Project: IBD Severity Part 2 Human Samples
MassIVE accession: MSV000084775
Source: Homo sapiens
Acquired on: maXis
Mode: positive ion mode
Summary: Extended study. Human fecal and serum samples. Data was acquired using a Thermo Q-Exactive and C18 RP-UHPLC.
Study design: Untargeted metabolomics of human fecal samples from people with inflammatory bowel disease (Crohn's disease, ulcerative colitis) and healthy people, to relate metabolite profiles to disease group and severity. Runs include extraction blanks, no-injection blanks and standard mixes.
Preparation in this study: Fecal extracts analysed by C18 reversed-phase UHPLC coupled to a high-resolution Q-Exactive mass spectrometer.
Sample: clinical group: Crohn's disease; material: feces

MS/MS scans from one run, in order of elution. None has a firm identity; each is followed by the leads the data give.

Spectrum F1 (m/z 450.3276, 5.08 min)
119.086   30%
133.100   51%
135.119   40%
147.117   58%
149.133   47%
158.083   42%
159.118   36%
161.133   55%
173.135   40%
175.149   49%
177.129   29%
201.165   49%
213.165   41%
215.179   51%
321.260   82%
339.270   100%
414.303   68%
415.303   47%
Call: Likely glycodeoxycholic acid, CC(CCC(=O)NCC(=O)O)C1CCC2C3CCC4CC(O)CCC4(C)C3CC(O)C12C or a close isomer (C26H43NO5, [M+H]+).
Chance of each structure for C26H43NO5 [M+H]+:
glycodeoxycholic acid, CC(CCC(=O)NCC(=O)O)C1CCC2C3CCC4CC(O)CCC4(C)C3CC(O)C12C, p=0.28
something else, p=0.72
Assigned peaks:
339.270 C24H35O+
321.260 C17H37O5+
215.179 C16H23+
213.165 C16H21+
201.165 C15H21+
175.149 C13H19+
161.133 C12H17+
159.118 C12H15+
149.133 C11H17+
147.117 C11H15+
133.100 C10H13+
119.086 C9H11+

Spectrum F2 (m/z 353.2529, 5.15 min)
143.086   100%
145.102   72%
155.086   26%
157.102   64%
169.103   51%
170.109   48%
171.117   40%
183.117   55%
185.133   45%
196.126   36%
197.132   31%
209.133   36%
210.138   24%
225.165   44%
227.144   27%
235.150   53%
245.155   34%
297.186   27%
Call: Ion formula C24H33O2+; adduct and structure open. A better scan would help confirm this.
Assigned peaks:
297.186 C20H25O2+ (loss of C4H8)
245.155 C16H21O2+
227.144 C16H19O+
225.165 C17H21+
209.133 C16H17+
197.132 C15H17+
185.133 C14H17+
183.117 C14H15+
171.117 C13H15+
157.102 C12H13+
155.086 C12H11+
145.102 C11H13+
143.086 C11H11+

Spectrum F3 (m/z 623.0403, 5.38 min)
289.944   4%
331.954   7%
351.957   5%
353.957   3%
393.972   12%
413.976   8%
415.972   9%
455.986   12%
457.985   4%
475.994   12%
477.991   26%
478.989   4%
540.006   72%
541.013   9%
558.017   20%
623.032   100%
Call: Likely inorganic or metal-containing ion. A better scan would help confirm this.

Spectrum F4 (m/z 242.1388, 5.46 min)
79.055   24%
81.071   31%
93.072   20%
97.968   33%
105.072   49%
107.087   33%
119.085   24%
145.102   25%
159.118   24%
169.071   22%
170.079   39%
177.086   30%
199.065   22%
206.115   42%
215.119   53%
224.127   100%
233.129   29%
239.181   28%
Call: Best ion formula, uncertain: C12H20NO4+. Much of the strong signal is not assigned to this ion.

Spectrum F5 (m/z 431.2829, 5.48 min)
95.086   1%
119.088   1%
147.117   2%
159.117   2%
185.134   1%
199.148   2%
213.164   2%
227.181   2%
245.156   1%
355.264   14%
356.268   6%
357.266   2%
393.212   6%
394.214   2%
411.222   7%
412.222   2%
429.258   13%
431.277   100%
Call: Best ion formula, uncertain: C24H40NaO5+. Another ion of the same compound would help confirm this.

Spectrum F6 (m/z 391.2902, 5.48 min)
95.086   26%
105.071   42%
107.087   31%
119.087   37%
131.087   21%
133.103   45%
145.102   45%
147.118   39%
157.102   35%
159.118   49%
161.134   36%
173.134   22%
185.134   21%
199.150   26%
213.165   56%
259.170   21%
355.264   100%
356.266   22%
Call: Best ion formula, uncertain: C24H39O4+. A better scan would help confirm this.
Chance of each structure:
CC(CCC(=O)O)C1CCC2C3CC(=O)C4CC(O)CCC4(C)C3CCC12C as [M+H]+, p=0.11
3beta,7beta-Dihydroxychol-5-en-24-oic Acid, CC(CCC(=O)O)C1CCC2C3C(O)C=C4CC(O)CCC4(C)C3CCC12C as [M+H]+, p=0.04
Muricholic acid, CC(CCC(=O)O)C1CCC2C3C(O)C(O)C4CC(O)CCC4(C)C3CCC12C as [M+H-H2O]+, p=0.03
12alpha-hydroxy-3-oxo-5beta-cholan-24-oate, CC(CCC(=O)O)C1CCC2C3CCC4CC(=O)CCC4(C)C3CC(O)C12C as [M+H]+, p=0.03
something else, p=0.79
Assigned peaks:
355.264 C24H35O2+ (loss of 2 H2O)
259.170 C17H23O2+
157.102 C12H13+
145.102 C11H13+
131.087 C10H11+
107.087 C8H11+
105.071 C8H9+
95.086 C7H11+

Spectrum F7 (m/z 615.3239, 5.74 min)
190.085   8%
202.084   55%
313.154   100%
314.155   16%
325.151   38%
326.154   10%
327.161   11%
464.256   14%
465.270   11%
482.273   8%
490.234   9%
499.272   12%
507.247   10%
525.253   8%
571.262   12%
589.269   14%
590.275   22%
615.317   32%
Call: [M+Na]+ of C33H44N4O6; best candidate, uncertain: Urobilinogen, CCC1=C(C)C(Cc2[nH]c(Cc3[nH]c(CC4NC(=O)C(C)=C4CC)c(C)c3CCC(=O)O)c(CCC(=O)O)c2C)NC1=O. Class: Tetrapyrroles and derivatives. A better scan would help confirm this.
Chance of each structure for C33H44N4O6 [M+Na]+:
Urobilinogen, CCC1=C(C)C(Cc2[nH]c(Cc3[nH]c(CC4NC(=O)C(C)=C4CC)c(C)c3CCC(=O)O)c(CCC(=O)O)c2C)NC1=O, p=0.65
CCC1=C(C)C(Cc2[nH]c(Cc3[nH]c(CC4NC(=O)C(CC)=C4C)c(C)c3CCC(=O)O)c(CCC(=O)O)c2C)NC1=O, p=0.06
something else, p=0.29
Assigned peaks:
615.317 C33H44N4NaO6+ (precursor)
190.085 C11H12NO2+

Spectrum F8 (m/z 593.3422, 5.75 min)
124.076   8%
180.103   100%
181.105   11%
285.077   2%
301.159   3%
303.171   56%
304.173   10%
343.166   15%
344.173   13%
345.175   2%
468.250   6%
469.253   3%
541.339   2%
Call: Best ion formula, uncertain: C33H45N4O6+. A better scan would help confirm this.
Chance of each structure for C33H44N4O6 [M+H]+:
Urobilinogen, CCC1=C(C)C(Cc2[nH]c(Cc3[nH]c(CC4NC(=O)C(C)=C4CC)c(C)c3CCC(=O)O)c(CCC(=O)O)c2C)NC1=O, p=0.34
CCC1=C(C)C(Cc2[nH]c(Cc3[nH]c(CC4NC(=O)C(CC)=C4C)c(C)c3CCC(=O)O)c(CCC(=O)O)c2C)NC1=O, p=0.03
something else, p=0.63
Assigned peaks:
344.173 C22H22N3O+
180.103 C10H14NO2+
124.076 C7H10NO+

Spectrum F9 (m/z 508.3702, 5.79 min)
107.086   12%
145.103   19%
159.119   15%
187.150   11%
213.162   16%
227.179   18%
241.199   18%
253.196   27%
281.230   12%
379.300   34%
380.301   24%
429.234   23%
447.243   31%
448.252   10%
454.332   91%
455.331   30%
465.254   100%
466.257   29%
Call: Ion formula C29H50NO6+; adduct and structure open. A better scan would help confirm this.

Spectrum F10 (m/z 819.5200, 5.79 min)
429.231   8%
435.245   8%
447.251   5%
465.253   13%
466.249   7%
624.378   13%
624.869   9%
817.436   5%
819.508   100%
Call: Best ion formula, uncertain: C48H76KO8+. Another ion of the same compound would help confirm this.

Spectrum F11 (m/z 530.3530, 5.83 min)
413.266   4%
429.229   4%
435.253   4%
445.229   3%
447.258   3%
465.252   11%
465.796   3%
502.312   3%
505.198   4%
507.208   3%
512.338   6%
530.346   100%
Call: Ion formula C29H49NNaO6+; adduct and structure open. Another ion of the same compound would help confirm this.

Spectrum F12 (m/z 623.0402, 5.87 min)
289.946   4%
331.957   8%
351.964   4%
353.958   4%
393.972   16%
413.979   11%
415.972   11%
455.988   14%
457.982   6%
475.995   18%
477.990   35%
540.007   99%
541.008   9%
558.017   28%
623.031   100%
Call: Likely inorganic or metal-containing ion. A better scan would help confirm this.

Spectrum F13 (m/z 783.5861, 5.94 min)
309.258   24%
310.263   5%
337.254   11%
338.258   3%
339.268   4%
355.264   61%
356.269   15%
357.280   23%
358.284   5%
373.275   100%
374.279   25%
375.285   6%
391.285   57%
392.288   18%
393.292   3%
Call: Best ion formula, uncertain: C48H79O8+. A better scan would help confirm this.
Chance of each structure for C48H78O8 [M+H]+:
CC(CCC(=O)O)C1CCC2C3C(O)CC4CC(OC(=O)CCC(C)C5CCC6C7C(O)CC8CC(O)CCC8(C)C7CC(O)C56C)CCC4(C)C3CCC12C, p=0.20
CC(CCC(=O)OC1CCC2(C)C(C1)CC(O)C1C2CC(O)C2(C)C(C(C)CCC(=O)O)CCC12)C1CCC2C3CCC4CC(O)CCC4(C)C3CC(O)C12C, p=0.05
CC(CCC(=O)OC1CCC2(C)C(C1)CC(O)C1C2CC(O)C2(C)C(C(C)CCC(=O)O)CCC12)C1CCC2C3C(O)CC4CC(O)CCC4(C)C3CCC12C, p=0.04
something else, p=0.71
Assigned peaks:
391.285 C24H39O4+
373.275 C24H37O3+
357.280 C24H37O2+
355.264 C24H35O2+
309.258 C23H33+

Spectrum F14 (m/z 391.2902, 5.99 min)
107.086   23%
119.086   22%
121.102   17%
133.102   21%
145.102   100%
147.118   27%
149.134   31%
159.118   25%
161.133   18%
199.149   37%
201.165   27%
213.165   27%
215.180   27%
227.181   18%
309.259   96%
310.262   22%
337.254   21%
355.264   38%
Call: Likely 12-Ketolithocholic acid, CC(CCC(=O)O)C1CCC2C3CCC4CC(O)CCC4(C)C3CC(=O)C12C or a close isomer (C24H38O4, [M+H]+). Class: Steroids and steroid derivatives. A better scan would help confirm this.
Chance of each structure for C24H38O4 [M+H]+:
12-Ketolithocholic acid, CC(CCC(=O)O)C1CCC2C3CCC4CC(O)CCC4(C)C3CC(=O)C12C, p=0.45
CC(CC(O)C(=O)O)C1CCC2C3CCC4CCCCC4(C)C3CC(=O)C12C, p=0.04
7beta-Hydroxy-12-oxo-5beta-cholan-24-oic Acid, CC(CCC(=O)O)C1CCC2C3C(O)CC4CCCCC4(C)C3CC(=O)C12C, p=0.04
something else, p=0.47
Assigned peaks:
355.264 C24H35O2+ (loss of 2 H2O)
337.254 C24H33O+ (loss of 3 H2O)
309.259 C23H33+ (loss of CH6O4)
227.181 C17H23+
215.180 C16H23+
213.165 C16H21+
201.165 C15H21+
199.149 C15H19+
161.133 C12H17+
159.118 C12H15+
149.134 C11H17+
147.118 C11H15+
145.102 C11H13+
133.102 C10H13+
121.102 C9H13+
119.086 C9H11+
107.086 C8H11+

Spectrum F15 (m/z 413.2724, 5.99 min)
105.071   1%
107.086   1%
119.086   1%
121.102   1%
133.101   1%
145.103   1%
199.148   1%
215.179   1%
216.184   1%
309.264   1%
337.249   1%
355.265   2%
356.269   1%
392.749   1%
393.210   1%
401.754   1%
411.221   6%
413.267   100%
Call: Ion formula C24H38NaO4+; adduct and structure open. Another ion of the same compound would help confirm this.
